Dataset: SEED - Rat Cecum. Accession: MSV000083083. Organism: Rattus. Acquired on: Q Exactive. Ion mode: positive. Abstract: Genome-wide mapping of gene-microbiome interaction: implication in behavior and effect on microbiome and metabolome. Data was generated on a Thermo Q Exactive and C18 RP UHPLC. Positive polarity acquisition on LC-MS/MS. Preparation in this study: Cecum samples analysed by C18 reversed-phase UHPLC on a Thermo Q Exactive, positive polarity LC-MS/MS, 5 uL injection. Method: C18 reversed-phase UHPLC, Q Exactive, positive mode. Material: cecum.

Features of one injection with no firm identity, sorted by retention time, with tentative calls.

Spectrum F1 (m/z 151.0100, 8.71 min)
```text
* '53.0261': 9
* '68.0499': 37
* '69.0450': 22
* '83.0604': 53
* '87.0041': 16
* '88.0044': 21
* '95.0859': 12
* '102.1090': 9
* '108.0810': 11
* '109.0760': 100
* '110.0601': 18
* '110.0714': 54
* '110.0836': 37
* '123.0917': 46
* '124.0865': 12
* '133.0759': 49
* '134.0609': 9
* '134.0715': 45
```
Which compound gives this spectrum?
No formula scored well. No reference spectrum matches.

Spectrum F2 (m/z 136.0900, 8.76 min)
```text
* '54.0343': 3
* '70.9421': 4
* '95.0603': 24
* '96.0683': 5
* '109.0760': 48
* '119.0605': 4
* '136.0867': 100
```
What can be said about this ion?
No formula scored well. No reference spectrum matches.

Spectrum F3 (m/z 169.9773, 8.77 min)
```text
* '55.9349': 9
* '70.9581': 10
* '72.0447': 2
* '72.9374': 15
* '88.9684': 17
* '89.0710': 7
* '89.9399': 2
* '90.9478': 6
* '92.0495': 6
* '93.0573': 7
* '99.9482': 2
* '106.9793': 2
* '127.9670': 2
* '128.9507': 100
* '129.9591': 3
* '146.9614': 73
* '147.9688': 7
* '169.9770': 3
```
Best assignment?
Likely inorganic or metal-containing ion. (p = 0.80)

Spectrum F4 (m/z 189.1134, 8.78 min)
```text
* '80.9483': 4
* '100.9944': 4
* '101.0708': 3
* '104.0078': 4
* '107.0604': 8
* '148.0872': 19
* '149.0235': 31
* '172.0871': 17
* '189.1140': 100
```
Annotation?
Tentative composition C10H13N4+.

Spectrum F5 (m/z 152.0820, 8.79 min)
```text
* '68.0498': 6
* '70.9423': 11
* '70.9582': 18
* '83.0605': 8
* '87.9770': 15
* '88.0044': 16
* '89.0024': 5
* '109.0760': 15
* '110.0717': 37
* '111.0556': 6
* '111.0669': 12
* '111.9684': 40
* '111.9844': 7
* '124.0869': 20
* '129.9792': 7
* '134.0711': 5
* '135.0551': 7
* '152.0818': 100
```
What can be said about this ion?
Ion C7H10N3O+, likely [M+H]+ of C7H9N3O; structure open.

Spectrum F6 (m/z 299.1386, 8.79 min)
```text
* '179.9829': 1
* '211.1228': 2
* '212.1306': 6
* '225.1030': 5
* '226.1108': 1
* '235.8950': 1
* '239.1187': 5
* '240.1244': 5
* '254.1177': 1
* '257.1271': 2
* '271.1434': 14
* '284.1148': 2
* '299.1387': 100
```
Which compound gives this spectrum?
Ion C17H19N2O3+, likely [M+H]+ of C17H18N2O3; structure open. This scan alone may not settle the call. (p = 0.80).
Candidates for C17H18N2O3 [M+H]+, with the chance of each: COC(=O)C1CCC2CCC(c3ccc(C#N)cc3)C(=O)N21 (5%); methyl 1-(8-formylquinolin-6-yl)piperidine-2-carboxylate, COC(=O)C1CCCCN1c1cc(C=O)c2ncccc2c1 (3%); COC(=O)Cc1ccc(-n2nc(C)c3c2CCCC3=O)cc1 (3%); not listed (89%)
Annotated peaks: 211.1228 C14H15N2+; 212.1306 C14H16N2+•; 225.1030 C14H13N2O+; 226.1108 C14H14N2O+•; 239.1187 C15H15N2O+; 254.1177 C16H16NO2+; 271.1434 C16H19N2O2+; 284.1148 C16H16N2O3+•; 299.1387 C17H19N2O3+ (precursor)

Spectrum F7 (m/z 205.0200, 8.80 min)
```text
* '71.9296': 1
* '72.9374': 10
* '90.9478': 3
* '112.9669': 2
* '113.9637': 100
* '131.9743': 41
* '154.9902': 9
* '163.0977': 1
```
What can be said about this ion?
Likely inorganic or metal-containing ion. (p = 0.80)

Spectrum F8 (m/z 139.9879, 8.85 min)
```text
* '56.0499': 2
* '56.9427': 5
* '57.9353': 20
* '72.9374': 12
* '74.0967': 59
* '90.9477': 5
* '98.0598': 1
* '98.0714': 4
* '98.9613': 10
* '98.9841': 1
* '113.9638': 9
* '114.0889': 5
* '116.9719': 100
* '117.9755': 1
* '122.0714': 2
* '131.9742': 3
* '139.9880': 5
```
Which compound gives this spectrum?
Likely inorganic or metal-containing ion. This scan alone may not settle the call. (p = 0.78)

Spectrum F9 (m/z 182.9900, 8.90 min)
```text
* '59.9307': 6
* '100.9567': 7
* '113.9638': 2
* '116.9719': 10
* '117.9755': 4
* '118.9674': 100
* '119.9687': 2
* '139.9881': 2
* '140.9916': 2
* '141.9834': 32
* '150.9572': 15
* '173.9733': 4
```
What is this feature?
Likely inorganic or metal-containing ion. (p = 0.80)

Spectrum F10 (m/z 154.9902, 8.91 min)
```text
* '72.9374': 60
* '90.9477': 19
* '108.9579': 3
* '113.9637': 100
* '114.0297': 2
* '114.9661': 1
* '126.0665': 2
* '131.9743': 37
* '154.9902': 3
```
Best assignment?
Likely inorganic or metal-containing ion. (p = 0.80)

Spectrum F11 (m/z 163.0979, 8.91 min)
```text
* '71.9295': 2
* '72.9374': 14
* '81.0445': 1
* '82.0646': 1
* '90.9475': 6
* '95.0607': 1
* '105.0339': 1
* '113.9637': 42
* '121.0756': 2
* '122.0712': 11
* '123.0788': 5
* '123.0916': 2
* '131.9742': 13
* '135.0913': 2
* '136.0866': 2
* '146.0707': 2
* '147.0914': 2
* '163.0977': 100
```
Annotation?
Tentative composition C8H11N4+.

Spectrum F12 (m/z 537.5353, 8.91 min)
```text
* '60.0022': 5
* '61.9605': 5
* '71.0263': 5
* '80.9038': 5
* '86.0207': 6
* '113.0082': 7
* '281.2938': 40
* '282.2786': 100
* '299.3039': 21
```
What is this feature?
Ion C34H69N2O2+, likely [M+H]+ of C34H68N2O2; structure open. This scan alone may not settle the call. (p = 0.80).
Candidates for C34H68N2O2 [M+H]+, with the chance of each: N-[2-(hexadecanoylamino)ethyl]hexadecanamide, CCCCCCCCCCCCCCCC(=O)NCCNC(=O)CCCCCCCCCCCCCCC (46%); 2-hexyl-N-[2-(2-hexyldecanoylamino)ethyl]decanamide, CCCCCCCCC(CCCCCC)C(=O)NCCNC(=O)C(CCCCCC)CCCCCCCC (15%); 2-pentyl-N-[2-(2-pentylundecanoylamino)ethyl]undecanamide, CCCCCCCCCC(CCCCC)C(=O)NCCNC(=O)C(CCCCC)CCCCCCCCC (3%); not listed (36%)
Annotated peaks: 282.2786 C18H36NO+

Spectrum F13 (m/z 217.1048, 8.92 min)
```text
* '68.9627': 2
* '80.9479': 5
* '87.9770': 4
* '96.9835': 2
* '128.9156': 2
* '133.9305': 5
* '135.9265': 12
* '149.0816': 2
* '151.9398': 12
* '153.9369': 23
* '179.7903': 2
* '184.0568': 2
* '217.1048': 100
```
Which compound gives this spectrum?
Likely inorganic or metal-containing ion. (p = 0.80)

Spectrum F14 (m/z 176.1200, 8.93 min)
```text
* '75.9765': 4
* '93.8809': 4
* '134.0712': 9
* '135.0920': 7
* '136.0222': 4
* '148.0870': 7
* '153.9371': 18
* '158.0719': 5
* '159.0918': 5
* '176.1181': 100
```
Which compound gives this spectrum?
Tentative composition C10H14N3+.

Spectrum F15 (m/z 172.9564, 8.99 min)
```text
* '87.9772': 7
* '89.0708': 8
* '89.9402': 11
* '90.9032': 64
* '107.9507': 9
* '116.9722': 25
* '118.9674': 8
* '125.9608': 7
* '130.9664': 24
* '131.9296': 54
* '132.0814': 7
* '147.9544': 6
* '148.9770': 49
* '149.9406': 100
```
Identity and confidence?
Likely inorganic or metal-containing ion. (p = 0.80)
